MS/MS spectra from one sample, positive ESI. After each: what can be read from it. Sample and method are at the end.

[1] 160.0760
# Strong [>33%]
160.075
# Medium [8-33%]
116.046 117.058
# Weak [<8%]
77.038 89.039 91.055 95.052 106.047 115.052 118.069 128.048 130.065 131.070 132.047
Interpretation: Likely formula C10H9NO ([M+H]+, ion C10H10NO+). It comes off at 2.0 min.
Peak assignments: 77.038 C6H5+ loss of C4H5NO; 89.039 C7H5+ loss of C3H5NO; 91.055 C7H7+ loss of C3H3NO; 128.048 C9H6N+ loss of CH4O; 130.065 C9H8N+ loss of CH2O; 160.075 C10H10NO+ (precursor)

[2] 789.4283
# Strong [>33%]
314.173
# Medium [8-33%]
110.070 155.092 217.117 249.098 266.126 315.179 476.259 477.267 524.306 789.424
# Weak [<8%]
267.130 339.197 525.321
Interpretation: Likely formula C36H56N10O10 ([M+H]+, ion C36H57N10O10+). Class: Polypeptides. It comes off at 2.0 min.
Peak assignments: 110.070 C5H8N3+; 155.092 C6H11N4O+; 789.424 C36H57N10O10+ (precursor)
Ranked candidates for C36H56N10O10 [M+H]+: CCC(C)C(NC(=O)C1CCCN1C(=O)C(CCC(N)=O)NC(=O)C(N)Cc1cnc[nH]1)C(=O)N1CCCC1C(=O)N1CCCC1C(=O)NC(C(=O)O)C(C)O (in silico): 8%; CC(C)CC(NC(=O)C1CCCN1C(=O)C(CCC(N)=O)NC(=O)C(N)Cc1cnc[nH]1)C(=O)N1CCCC1C(=O)N1CCCC1C(=O)NC(C(=O)O)C(C)O (in silico): 6%; none of these: 86%

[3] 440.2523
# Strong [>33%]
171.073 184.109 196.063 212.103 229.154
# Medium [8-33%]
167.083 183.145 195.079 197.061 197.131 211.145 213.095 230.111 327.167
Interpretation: Likely formula C20H33N5O6 ([M+H]+, ion C20H34N5O6+). A better scan would help confirm this. It comes off at 2.0 min.
Peak assignments: 167.083 C8H11N2O2+; 195.079 C14H11O+; 197.061 C13H9O2+; 197.131 C15H17+; 211.145 C11H19N2O2+; 212.103 C9H14N3O3+; 229.154 C11H21N2O3+
Ranked candidates for C20H33N5O6 [M+H]+: CCC(C)C(N)C(=O)N1CCCC1C(=O)NC(CC(N)=O)C(=O)N1CCCC1C(=O)O (in silico): 5%; CC(C)CC(N)C(=O)N1CCCC1C(=O)NC(CC(N)=O)C(=O)N1CCCC1C(=O)O (in silico): 5%; none of these: 90%

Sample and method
Organism: Pseudomonas aeruginosa
MS platform: microTOF LC
Preparation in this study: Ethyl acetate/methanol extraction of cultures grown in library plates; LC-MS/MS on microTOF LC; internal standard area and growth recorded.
Strain: PA14
Extract: ethyl acetate/methanol
Genotype: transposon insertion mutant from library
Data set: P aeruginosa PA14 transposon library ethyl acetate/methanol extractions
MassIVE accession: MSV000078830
